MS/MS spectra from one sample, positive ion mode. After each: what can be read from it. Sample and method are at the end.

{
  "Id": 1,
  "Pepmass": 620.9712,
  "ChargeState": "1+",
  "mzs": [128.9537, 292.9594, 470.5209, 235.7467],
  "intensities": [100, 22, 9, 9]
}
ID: Likely inorganic or metal-containing ion. Estimated probability 0.65. It comes off at 0.5 min.

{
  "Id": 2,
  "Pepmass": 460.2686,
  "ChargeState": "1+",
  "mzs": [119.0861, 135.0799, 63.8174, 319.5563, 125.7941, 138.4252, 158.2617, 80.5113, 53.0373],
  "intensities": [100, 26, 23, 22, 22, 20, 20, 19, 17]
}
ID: Ion formula probably C26H38NO6+. This scan alone may not settle the call. It comes off at 0.5 min.

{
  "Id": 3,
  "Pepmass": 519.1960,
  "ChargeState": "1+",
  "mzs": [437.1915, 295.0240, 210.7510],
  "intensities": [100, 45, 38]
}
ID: Likely siloxane background ion. This scan alone may not settle the call. Estimated probability 0.93. The spectrum may be mixed. It comes off at 0.5 min.

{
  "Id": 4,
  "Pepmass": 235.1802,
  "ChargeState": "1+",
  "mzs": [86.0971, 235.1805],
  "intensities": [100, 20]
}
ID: C14H23N2O+; most likely C14H22N2O as [M+H]+. No structure assigned. This scan alone may not settle the call. Estimated probability 0.90. It comes off at 0.5 min.
Peaks:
86.0971 C5H12N+
235.1805 precursor

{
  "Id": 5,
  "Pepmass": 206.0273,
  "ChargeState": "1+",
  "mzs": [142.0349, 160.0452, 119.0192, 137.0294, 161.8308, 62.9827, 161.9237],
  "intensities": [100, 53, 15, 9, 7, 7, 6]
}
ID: Reads as magnesium adduct ion (MgC5H10O7+). Estimated probability 0.63. It comes off at 0.5 min.

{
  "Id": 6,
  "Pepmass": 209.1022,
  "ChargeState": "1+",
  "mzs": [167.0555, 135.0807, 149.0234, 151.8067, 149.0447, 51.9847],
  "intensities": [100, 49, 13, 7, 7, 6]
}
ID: Ion formula probably C8H17O6+. Estimated probability 0.56. The spectrum may be mixed. It comes off at 0.5 min.
Candidates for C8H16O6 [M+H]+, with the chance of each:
propan-2-yl (2S,3R,4R)-2,3,4,5-tetrahydroxypentanoate, CC(C)OC(=O)C(O)C(O)C(O)CO 0.19
something else 0.81
Peaks:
149.0447 C5H9O5+
167.0555 C5H11O6+

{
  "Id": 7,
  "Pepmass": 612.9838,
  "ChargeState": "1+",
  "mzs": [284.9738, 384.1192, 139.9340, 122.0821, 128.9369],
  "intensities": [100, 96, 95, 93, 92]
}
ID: Likely inorganic or metal-containing ion. Estimated probability 0.65. It comes off at 0.5 min.

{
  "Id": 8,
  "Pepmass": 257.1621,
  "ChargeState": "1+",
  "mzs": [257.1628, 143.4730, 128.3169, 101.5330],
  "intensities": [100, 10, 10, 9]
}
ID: Ion formula C14H22N2NaO+; adduct and structure open. This ion alone may not settle the call. It comes off at 0.5 min.

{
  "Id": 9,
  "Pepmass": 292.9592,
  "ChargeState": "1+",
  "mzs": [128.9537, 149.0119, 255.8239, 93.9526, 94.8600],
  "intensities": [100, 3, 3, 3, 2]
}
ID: Likely inorganic or metal-containing ion. Estimated probability 0.65. It comes off at 0.5 min.

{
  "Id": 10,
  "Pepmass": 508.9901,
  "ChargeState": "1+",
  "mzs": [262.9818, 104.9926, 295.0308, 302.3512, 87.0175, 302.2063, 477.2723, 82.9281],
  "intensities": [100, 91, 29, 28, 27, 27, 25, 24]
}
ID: Likely inorganic or metal-containing ion. This scan alone may not settle the call. Estimated probability 0.78. It comes off at 0.6 min.

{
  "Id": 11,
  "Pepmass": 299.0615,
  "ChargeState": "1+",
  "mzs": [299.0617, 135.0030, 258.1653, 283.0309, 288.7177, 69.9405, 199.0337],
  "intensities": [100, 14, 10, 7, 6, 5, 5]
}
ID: [M+H]+ of C12H15N2O3PS; best candidate, uncertain: Quinalphos, CCOP(=S)(OCC)Oc1cnc2ccccc2n1. Estimated probability 0.53. It comes off at 0.6 min.
Candidates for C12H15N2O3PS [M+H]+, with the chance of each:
Quinalphos, CCOP(=S)(OCC)Oc1cnc2ccccc2n1 0.53
something else 0.47
Peaks:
199.0337 C11H7N2S+
283.0309 C11H12N2O3PS+
299.0617 precursor

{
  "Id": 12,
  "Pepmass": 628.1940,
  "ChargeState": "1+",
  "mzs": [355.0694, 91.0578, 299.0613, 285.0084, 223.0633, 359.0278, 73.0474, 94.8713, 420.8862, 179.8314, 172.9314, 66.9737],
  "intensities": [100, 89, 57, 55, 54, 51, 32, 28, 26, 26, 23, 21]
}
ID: Likely siloxane background ion. Estimated probability 0.95. It comes off at 0.6 min.

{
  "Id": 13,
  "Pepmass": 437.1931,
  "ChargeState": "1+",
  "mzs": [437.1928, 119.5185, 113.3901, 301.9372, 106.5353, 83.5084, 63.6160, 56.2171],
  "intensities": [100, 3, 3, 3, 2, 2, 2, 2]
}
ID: Ion formula probably C24H30NaO6+. This scan alone may not settle the call. It comes off at 0.6 min.

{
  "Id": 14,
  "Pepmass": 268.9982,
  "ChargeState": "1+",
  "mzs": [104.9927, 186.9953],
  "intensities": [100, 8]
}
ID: Reads as salt cluster ion (C6H9O6Na4+). Estimated probability 0.97. It comes off at 0.6 min.

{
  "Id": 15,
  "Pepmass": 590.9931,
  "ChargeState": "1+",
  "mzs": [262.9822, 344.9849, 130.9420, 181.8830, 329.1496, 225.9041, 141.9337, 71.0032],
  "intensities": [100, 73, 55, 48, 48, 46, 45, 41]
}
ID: Likely inorganic or metal-containing ion. Estimated probability 0.65. It comes off at 0.6 min.

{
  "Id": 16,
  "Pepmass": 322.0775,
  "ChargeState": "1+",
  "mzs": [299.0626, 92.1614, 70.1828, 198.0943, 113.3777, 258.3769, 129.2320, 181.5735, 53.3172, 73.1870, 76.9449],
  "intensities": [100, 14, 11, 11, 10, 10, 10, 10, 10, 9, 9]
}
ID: Likely siloxane background ion. This scan alone may not settle the call. Estimated probability 0.93. It comes off at 0.6 min.

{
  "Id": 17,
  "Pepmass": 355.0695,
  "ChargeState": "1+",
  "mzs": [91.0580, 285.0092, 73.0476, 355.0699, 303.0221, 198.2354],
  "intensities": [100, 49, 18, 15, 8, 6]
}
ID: Likely siloxane background ion. Estimated probability 0.95. It comes off at 0.6 min.

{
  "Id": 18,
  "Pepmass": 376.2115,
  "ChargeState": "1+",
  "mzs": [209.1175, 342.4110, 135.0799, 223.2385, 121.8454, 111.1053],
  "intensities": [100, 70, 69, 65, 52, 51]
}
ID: Ion formula probably C21H30NO5+. Estimated probability 0.63. It comes off at 0.7 min.
Peaks:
135.0799 C9H11O+
209.1175 C12H17O3+

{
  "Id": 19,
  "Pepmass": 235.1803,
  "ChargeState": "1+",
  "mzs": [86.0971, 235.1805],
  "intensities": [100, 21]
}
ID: C14H23N2O+; most likely C14H22N2O as [M+H]+. No structure assigned. This scan alone may not settle the call. Estimated probability 0.83. It comes off at 0.7 min.
Peaks:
86.0971 C5H12N+
235.1805 precursor

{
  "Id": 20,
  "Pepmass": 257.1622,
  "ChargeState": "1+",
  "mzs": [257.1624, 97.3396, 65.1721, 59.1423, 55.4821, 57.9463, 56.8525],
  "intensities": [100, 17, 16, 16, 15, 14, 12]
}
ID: Ion formula C14H22N2NaO+; adduct and structure open. This ion alone may not settle the call. It comes off at 0.7 min.

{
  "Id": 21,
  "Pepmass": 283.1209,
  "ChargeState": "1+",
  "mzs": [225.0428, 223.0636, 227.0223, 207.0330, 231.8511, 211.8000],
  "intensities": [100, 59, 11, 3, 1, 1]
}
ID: Likely siloxane background ion. Estimated probability 0.95. It comes off at 0.7 min.

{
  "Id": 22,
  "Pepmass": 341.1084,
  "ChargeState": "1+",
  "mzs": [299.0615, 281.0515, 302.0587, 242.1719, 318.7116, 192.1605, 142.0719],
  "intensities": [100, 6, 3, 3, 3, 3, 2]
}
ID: Likely siloxane background ion. Estimated probability 0.95. It comes off at 0.7 min.

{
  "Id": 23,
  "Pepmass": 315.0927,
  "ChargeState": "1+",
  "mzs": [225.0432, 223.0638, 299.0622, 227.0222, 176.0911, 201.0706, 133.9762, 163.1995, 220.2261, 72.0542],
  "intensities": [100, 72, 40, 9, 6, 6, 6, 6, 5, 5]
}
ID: Likely siloxane background ion. Estimated probability 0.95. It comes off at 0.7 min.

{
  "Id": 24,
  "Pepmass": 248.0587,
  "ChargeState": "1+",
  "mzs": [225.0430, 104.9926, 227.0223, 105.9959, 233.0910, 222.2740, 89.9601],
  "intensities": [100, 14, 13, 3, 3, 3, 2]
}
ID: Likely siloxane background ion. Estimated probability 0.95. It comes off at 0.7 min.

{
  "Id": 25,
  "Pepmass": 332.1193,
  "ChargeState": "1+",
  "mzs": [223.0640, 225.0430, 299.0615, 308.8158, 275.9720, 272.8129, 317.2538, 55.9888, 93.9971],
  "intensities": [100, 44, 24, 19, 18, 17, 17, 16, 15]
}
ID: Likely siloxane background ion. Estimated probability 0.95. It comes off at 0.7 min.

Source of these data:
Sample origin: Homo sapiens
MS platform: Thermo Scientific Q Exactive Orbitrap
Study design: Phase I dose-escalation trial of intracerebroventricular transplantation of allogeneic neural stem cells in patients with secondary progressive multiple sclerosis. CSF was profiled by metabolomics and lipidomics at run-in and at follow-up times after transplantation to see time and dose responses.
Time: 1 month after transplantation
Treatment: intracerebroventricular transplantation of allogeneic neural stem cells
Method: lipidomics positive mode
Material: cerebrospinal fluid
Clinical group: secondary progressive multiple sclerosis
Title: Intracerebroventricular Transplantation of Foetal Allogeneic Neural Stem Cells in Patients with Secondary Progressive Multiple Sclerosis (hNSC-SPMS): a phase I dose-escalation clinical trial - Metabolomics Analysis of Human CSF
